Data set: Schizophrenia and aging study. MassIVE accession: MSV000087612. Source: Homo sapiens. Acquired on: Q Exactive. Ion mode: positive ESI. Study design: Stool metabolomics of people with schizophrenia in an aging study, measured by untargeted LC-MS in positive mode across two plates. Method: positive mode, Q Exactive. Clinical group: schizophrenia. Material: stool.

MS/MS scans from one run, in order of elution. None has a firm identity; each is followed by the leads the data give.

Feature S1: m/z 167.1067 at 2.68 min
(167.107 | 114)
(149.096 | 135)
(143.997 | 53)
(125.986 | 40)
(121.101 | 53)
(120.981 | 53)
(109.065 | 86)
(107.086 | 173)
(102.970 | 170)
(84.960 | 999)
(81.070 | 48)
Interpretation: Ion C10H15O2+, likely [M+H]+ of C10H14O2; structure open. Much of the strong signal is not assigned to this ion.

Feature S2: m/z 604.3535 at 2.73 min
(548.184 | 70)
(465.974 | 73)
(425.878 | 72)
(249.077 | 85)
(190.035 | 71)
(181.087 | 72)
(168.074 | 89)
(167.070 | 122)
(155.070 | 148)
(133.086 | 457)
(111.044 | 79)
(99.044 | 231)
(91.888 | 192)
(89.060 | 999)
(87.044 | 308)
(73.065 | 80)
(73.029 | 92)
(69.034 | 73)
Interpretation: Ion C26H54NO14+, likely [M+NH4]+ of C26H50O14; structure open. Confidence 0.87.
Annotated peaks: 69.034 C4H5O+ | 73.029 C3H5O2+ | 73.065 C4H9O+ | 87.044 C4H7O2+ | 89.060 C4H9O2+ | 99.044 C5H7O2+ | 111.044 C6H7O2+ | 133.086 C6H13O3+ | 155.070 C8H11O3+ | 167.070 C9H11O3+ | 181.087 C10H13O3+ | 190.035 C6H8NO6+ | 249.077 C13H13O5+
Candidates for C26H50O14 [M+NH4]+, with the chance of each: OCCOCCOCCOCCOCCOC1COC2C(OCCOCCOCCOCCOCCO)COC12 (in silico), p=11% | OCCOCCOCCOCCOCCOCCOC1COC2C(OCCOCCOCCOCCO)COC12 (in silico), p=4% | other, p=85%

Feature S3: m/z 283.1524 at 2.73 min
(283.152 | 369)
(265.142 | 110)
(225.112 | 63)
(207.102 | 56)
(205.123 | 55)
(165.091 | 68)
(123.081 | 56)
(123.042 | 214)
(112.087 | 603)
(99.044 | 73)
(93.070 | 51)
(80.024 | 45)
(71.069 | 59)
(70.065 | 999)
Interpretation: Mass differences fit H2O to 265.142. Fragments with one fitting formula: 165.091 C10H13O2+, 123.081 C8H11O+, 112.087 C5H10N3+, 99.044 C5H7O2+, 93.070 C7H9+, 70.065 C4H8N+. Often a marker: 70.065 (proline immonium); isomers are possible. Formula: undetermined. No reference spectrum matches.

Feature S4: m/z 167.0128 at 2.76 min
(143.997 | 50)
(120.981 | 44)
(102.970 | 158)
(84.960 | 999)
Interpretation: Likely inorganic or metal-containing ion. Confidence 0.80.

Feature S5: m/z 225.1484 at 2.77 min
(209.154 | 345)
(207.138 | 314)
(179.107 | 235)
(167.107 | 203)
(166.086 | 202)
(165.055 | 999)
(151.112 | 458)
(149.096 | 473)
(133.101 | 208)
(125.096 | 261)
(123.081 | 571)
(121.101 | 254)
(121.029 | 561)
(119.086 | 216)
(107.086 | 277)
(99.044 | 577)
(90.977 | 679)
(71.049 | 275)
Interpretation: Ion C13H21O3+, likely [M+H]+ of C13H20O3; structure open. Confidence 0.83.
Annotated peaks: 71.049 C4H7O+ | 99.044 C5H7O2+ | 107.086 C8H11+ | 119.086 C9H11+ | 121.029 C7H5O2+ | 121.101 C9H13+ | 123.081 C8H11O+ | 125.096 C8H13O+ | 133.101 C10H13+ (loss of C3H8O3) | 149.096 C10H13O+ (loss of C3H8O2) | 151.112 C10H15O+ (loss of C3H6O2) | 167.107 C10H15O2+ (loss of C3H6O) | 179.107 C11H15O2+ (loss of C2H6O) | 207.138 C13H19O2+ (loss of H2O)

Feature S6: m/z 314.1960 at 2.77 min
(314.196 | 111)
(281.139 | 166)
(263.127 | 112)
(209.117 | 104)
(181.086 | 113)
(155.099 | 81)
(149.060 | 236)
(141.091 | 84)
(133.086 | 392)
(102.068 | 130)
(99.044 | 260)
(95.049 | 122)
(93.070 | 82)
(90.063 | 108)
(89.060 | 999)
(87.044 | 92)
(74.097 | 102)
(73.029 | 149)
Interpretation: Ion C16H28NO5+, likely [M+NH4]+ of C16H24O5; structure open. Confidence 0.87.
Annotated peaks: 73.029 C3H5O2+ | 87.044 C4H7O2+ | 89.060 C4H9O2+ | 93.070 C7H9+ | 95.049 C6H7O+ | 99.044 C5H7O2+ | 133.086 C6H13O3+ | 141.091 C8H13O2+ | 149.060 C9H9O2+ | 181.086 C10H13O3+ | 209.117 C12H17O3+ | 314.196 precursor

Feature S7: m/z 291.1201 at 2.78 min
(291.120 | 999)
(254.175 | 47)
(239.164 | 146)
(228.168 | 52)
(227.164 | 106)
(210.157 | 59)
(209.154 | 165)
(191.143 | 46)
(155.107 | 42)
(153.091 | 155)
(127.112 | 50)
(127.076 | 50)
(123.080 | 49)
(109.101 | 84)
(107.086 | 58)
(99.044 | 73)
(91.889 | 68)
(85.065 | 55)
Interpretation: Ion C14H20NaO5+, likely [M+Na]+ of C14H20O5; structure open. Confidence 0.71.
Annotated peaks: 85.065 C5H9O+ | 99.044 C5H7O2+ | 107.086 C8H11+ | 109.101 C8H13+ | 123.080 C8H11O+ | 127.076 C7H11O2+ | 127.112 C8H15O+ | 153.091 C9H13O2+ | 155.107 C9H15O2+ | 291.120 precursor

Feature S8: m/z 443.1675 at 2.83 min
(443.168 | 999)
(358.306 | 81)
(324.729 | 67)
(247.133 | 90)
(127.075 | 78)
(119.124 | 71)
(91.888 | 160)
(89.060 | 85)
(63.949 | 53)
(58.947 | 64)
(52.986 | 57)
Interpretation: Ion formula probably C22H28NaO8+.

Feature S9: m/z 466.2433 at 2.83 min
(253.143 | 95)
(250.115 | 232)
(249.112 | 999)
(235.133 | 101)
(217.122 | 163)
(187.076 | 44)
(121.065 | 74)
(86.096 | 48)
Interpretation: Ion C24H36NO8+, likely [M+NH4]+ of C24H32O8; structure open. Confidence 0.71.
Annotated peaks: 121.065 C8H9O+ | 187.076 C12H11O2+ | 217.122 C14H17O2+ | 235.133 C14H19O3+ | 249.112 C14H17O4+ | 253.143 C14H21O4+

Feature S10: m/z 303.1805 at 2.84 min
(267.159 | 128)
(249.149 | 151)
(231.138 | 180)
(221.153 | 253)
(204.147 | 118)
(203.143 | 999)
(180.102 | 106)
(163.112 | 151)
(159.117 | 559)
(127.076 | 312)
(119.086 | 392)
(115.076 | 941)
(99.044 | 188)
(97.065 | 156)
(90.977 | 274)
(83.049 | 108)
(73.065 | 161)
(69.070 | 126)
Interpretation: Ion C15H27O6+, likely [M+H]+ of C15H26O6; structure open. Confidence 0.72.
Annotated peaks: 69.070 C5H9+ | 73.065 C4H9O+ | 83.049 C5H7O+ | 97.065 C6H9O+ | 99.044 C5H7O2+ | 115.076 C6H11O2+ | 119.086 C9H11+ | 127.076 C7H11O2+ | 159.117 C12H15+ | 163.112 C11H15O+ | 203.143 C14H19O+ | 221.153 C14H21O2+ (loss of CH6O4) | 231.138 C15H19O2+ (loss of H8O4) | 249.149 C15H21O3+ (loss of 3 H2O) | 267.159 C15H23O4+ (loss of 2 H2O)

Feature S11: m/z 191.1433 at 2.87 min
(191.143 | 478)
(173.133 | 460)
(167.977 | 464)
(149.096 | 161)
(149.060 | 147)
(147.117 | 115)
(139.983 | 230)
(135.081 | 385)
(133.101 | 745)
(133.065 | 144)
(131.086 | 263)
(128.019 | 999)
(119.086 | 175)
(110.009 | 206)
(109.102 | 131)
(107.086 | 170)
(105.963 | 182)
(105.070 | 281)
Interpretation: Ion formula C13H19O+; adduct and structure open. Confidence 0.99.
Annotated peaks: 105.070 C8H9+ (loss of C5H10O) | 107.086 C8H11+ (loss of C5H8O) | 109.102 C8H13+ (loss of C5H6O) | 119.086 C9H11+ (loss of C4H8O) | 131.086 C10H11+ (loss of C3H8O) | 133.065 C9H9O+ (loss of C4H10) | 133.101 C10H13+ (loss of C3H6O) | 135.081 C9H11O+ (loss of C4H8) | 147.117 C11H15+ (loss of C2H4O) | 149.096 C10H13O+ (loss of C3H6) | 173.133 C13H17+ (loss of H2O) | 191.143 precursor

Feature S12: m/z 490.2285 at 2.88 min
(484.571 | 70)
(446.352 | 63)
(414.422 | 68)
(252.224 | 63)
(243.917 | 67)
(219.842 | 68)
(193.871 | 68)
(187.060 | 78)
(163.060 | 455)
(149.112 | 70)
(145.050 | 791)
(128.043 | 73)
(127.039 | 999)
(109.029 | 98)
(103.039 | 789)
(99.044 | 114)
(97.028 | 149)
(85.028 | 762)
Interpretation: Tentatively CC(CCc1ccc(O)cc1)OC1OC(COC(=O)CC(C)(O)CC(=O)O)C(O)C(O)C1O or a related isomer (C22H32O11, [M+NH4]+). Confidence 0.50.
Annotated peaks: 85.028 C4H5O2+ | 97.028 C5H5O2+ | 99.044 C5H7O2+ | 103.039 C4H7O3+ | 109.029 C6H5O2+ | 127.039 C6H7O3+ | 145.050 C6H9O4+ | 163.060 C6H11O5+ | 187.060 C8H11O5+
Candidates for C22H32O11 [M+NH4]+, with the chance of each: CC(CCc1ccc(O)cc1)OC1OC(COC(=O)CC(C)(O)CC(=O)O)C(O)C(O)C1O, p=24% | other, p=76%

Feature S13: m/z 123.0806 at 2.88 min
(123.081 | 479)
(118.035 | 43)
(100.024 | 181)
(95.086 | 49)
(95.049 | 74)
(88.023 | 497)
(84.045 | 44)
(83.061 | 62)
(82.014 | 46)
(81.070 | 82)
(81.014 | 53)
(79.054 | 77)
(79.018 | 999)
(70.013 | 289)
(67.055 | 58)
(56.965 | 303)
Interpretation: Ion C8H11O+, likely [M+H]+ of C8H10O; structure open.

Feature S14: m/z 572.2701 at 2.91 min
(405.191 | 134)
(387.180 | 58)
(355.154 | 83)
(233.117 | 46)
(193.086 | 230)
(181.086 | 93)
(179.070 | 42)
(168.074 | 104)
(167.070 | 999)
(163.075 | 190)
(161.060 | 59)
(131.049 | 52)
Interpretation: Tentatively Ssioriside, COc1cc(CC(CO)C(COC2OCC(O)C(O)C2O)Cc2cc(OC)c(O)c(OC)c2)cc(OC)c1O or a related isomer (C27H38O12, [M+NH4]+). Class: Lignan glycosides. Confidence 0.69.
Annotated peaks: 131.049 C9H7O+ | 161.060 C10H9O2+ | 163.075 C10H11O2+ | 167.070 C9H11O3+ | 179.070 C10H11O3+ | 181.086 C10H13O3+ | 193.086 C11H13O3+ | 233.117 C14H17O3+ | 405.191 C22H29O7+
Candidates for C27H38O12 [M+NH4]+, with the chance of each: Ssioriside, COc1cc(CC(CO)C(COC2OCC(O)C(O)C2O)Cc2cc(OC)c(O)c(OC)c2)cc(OC)c1O, p=69% | other, p=31%

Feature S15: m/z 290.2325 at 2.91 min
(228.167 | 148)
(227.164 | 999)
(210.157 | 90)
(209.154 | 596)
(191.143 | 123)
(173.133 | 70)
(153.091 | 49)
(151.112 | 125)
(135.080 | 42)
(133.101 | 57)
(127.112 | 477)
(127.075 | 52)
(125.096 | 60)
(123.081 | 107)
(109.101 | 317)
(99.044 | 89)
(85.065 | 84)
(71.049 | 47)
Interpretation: Ion C15H32NO4+, likely [M+NH4]+ of C15H28O4; structure open. Confidence 0.85.
Annotated peaks: 71.049 C4H7O+ | 85.065 C5H9O+ | 99.044 C5H7O2+ | 109.101 C8H13+ | 123.081 C8H11O+ | 125.096 C8H13O+ | 127.075 C7H11O2+ | 127.112 C8H15O+ | 133.101 C10H13+ | 135.080 C9H11O+ | 151.112 C10H15O+ | 153.091 C9H13O2+ | 173.133 C13H17+ | 191.143 C13H19O+ (loss of C2H13NO3) | 209.154 C13H21O2+ (loss of C2H11NO2) | 227.164 C13H23O3+ (loss of C2H9NO)

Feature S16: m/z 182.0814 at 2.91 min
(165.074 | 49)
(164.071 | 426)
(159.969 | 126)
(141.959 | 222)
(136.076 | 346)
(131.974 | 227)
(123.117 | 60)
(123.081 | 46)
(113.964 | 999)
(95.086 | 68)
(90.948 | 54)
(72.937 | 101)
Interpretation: Ion formula probably C9H12NO3+. Much of the strong signal is not assigned to this ion.

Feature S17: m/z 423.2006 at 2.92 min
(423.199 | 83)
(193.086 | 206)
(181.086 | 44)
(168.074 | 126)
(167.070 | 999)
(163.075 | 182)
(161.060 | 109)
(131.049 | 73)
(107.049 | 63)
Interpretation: [M+H]+ of C22H30O8; best candidate, uncertain: 5,5'-Dimethoxysecoisolariciresinol, COc1cc(CC(CO)C(CO)Cc2cc(OC)c(O)c(OC)c2)cc(OC)c1O. Class: Dibenzylbutane lignans. Confidence 0.54.
Annotated peaks: 107.049 C7H7O+ | 131.049 C9H7O+ | 161.060 C10H9O2+ | 163.075 C10H11O2+ | 167.070 C9H11O3+ | 181.086 C10H13O3+ | 193.086 C11H13O3+ | 423.199 precursor
Candidates for C22H30O8 [M+H]+, with the chance of each: 5,5'-Dimethoxysecoisolariciresinol, COc1cc(CC(CO)C(CO)Cc2cc(OC)c(O)c(OC)c2)cc(OC)c1O, p=54% | COc1cc(CC(O)C(O)CC(O)CCc2cc(OC)c(O)c(OC)c2)ccc1O, p=4% | other, p=42%

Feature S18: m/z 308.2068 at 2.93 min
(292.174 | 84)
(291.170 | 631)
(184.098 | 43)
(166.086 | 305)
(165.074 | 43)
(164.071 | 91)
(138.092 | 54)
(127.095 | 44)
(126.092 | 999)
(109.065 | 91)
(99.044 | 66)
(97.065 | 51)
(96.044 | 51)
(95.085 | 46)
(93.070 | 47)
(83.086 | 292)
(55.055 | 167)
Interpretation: Ion formula probably C14H30NO6+. This scan alone may not settle the call. Confidence 0.71.
Annotated peaks: 55.055 C4H7+ | 83.086 C6H11+ | 93.070 C7H9+ | 95.085 C7H11+ | 96.044 C5H6NO+ | 97.065 C6H9O+ | 99.044 C5H7O2+ | 109.065 C7H9O+ | 126.092 C7H12NO+ | 138.092 C8H12NO+ | 164.071 C9H10NO2+ | 166.086 C9H12NO2+

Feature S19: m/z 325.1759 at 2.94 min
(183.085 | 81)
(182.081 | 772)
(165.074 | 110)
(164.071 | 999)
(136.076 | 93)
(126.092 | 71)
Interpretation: Ion formula probably C16H25N2O5+. Another ion of the same compound would help confirm this. Confidence 0.74.
Annotated peaks: 126.092 C7H12NO+ | 136.076 C8H10NO+ | 164.071 C9H10NO2+ | 182.081 C9H12NO3+

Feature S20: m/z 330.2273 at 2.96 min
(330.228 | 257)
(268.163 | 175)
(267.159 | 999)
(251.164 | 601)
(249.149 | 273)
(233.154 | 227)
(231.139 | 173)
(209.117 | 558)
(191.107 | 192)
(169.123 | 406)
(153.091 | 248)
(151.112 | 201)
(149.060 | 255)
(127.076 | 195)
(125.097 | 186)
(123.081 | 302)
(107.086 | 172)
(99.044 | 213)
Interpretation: Ion C17H32NO5+, likely [M+NH4]+ of C17H28O5; structure open. Confidence 0.83.
Annotated peaks: 99.044 C5H7O2+ | 107.086 C8H11+ | 123.081 C8H11O+ | 125.097 C8H13O+ | 127.076 C7H11O2+ | 149.060 C9H9O2+ | 151.112 C10H15O+ | 153.091 C9H13O2+ | 169.123 C10H17O2+ | 231.139 C15H19O2+ (loss of C2H13NO3) | 233.154 C15H21O2+ (loss of C2H11NO3) | 249.149 C15H21O3+ (loss of C2H11NO2) | 251.164 C15H23O3+ (loss of C2H9NO2) | 267.159 C15H23O4+ (loss of C2H9NO) | 330.228 precursor
Candidates for C17H28O5 [M+NH4]+, with the chance of each: Arteether, CCOC1OC2OC3(C)CCC4C(C)CCC(C1C)C24OO3, p=22% | other, p=78%

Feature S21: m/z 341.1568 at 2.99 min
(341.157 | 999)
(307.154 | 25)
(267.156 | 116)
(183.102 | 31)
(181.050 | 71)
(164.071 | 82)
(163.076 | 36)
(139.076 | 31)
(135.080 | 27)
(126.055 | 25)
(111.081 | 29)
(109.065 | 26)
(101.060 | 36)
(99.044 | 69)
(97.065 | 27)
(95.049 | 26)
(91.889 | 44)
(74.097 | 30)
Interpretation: Ion formula probably C15H26NaO7+. Another ion of the same compound would help confirm this. Confidence 0.74.
Annotated peaks: 95.049 C6H7O+ | 97.065 C6H9O+ | 99.044 C5H7O2+ | 101.060 C5H9O2+ | 109.065 C7H9O+ | 111.081 C7H11O+ | 135.080 C9H11O+ | 139.076 C8H11O2+ | 163.076 C10H11O2+ | 181.050 C9H9O4+ | 183.102 C10H15O3+ | 267.156 C13H24NaO4+ (loss of C2H2O3) | 341.157 precursor

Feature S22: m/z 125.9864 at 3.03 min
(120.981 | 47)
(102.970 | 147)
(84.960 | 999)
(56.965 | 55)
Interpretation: Reads as calcium adduct ion (CaC3H4NO2+). Confidence 0.65.

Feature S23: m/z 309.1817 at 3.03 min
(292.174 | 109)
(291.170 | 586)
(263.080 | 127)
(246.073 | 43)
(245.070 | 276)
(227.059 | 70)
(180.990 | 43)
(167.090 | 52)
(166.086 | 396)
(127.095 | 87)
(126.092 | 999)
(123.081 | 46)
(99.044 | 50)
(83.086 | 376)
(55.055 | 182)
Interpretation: Ion formula probably C16H25N2O4+. This scan alone may not settle the call. Confidence 0.66.
Annotated peaks: 55.055 C4H7+ | 83.086 C6H11+ | 99.044 C5H7O2+ | 123.081 C8H11O+ | 126.092 C7H12NO+ | 166.086 C9H12NO2+ | 291.170 C16H23N2O3+ (loss of H2O)

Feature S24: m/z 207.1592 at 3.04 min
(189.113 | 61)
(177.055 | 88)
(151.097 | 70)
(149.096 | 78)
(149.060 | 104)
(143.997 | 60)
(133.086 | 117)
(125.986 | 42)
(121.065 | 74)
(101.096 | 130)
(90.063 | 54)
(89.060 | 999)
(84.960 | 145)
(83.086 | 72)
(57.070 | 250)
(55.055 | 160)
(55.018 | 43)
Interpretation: Likely Triethylene glycol monobutyl ether, CCCCOCCOCCOCCO (C10H22O4, [M+H]+). Class: Organooxygen compounds. Confidence 0.84.
Annotated peaks: 55.018 C3H3O+ | 55.055 C4H7+ | 57.070 C4H9+ (*CCCC) | 83.086 C6H11+ | 89.060 C4H9O2+ (*CCOCCO) | 101.096 C6H13O+ (*CCOCCCC) | 133.086 C6H13O3+ (*CCOCCOCCO) | 151.097 C6H15O4+ (*OCCOCCOCCO)
Candidates for C10H22O4 [M+H]+, with the chance of each: Triethylene glycol monobutyl ether, CCCCOCCOCCOCCO, p=84% | other, p=16%

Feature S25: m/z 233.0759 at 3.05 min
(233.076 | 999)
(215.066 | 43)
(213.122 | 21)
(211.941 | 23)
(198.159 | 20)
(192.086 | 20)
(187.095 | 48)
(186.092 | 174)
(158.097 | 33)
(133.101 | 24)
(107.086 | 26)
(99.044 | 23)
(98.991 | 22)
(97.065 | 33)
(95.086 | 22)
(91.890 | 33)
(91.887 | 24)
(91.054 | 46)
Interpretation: Mass differences fit H2O to 215.066. Fragments with one fitting formula: 158.097 C11H12N+, 133.101 C10H13+, 107.086 C8H11+, 99.044 C5H7O2+, 91.054 C7H7+. Often a marker: 91.054 (benzyl or tropylium); isomers are possible. Formula: undetermined. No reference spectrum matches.
